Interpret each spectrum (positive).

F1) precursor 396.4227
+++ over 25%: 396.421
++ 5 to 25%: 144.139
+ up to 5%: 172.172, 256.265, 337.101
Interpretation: Ion C26H54NO+, likely [M+H]+ of C26H53NO; structure open. This scan alone may not settle the call. It comes off at 10.4 min.
Peaks: 396.421 = C26H54NO+ (precursor); 256.265 = C16H34NO+ (loss of C10H20); 172.172 = C10H22NO+; 144.139 = C8H18NO+
Ranked candidates for C26H53NO [M+H]+: 0.26 N-octyloctadecanamide, CCCCCCCCCCCCCCCCCC(=O)NCCCCCCCC; 0.13 N-hexadecyldecanamide, CCCCCCCCCCCCCCCCNC(=O)CCCCCCCCC; 0.09 16-methyl-N-octylheptadecanamide, CCCCCCCCNC(=O)CCCCCCCCCCCCCCC(C)C; 0.05 N,N-dimethyltetracosanamide, CCCCCCCCCCCCCCCCCCCCCCCC(=O)N(C)C; 0.47 other

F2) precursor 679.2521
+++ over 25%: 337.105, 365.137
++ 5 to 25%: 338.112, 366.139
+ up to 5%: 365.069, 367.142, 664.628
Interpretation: Formula candidates: C40H39O10+ (score 0.12, explains 94%). It comes off at 10.4 min.

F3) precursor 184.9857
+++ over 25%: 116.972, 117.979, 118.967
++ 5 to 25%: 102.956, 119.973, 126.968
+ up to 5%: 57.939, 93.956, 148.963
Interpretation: Likely inorganic or metal-containing ion. It comes off at 10.6 min.

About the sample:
Organism or sample type: Homo sapiens
Acquired on: maXis
Preparation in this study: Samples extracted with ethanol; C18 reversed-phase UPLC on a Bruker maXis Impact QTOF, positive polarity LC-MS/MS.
Material: feces
Clinical group: healthy late preterm infant
Method: C18 RP-UPLC maXis Impact positive mode
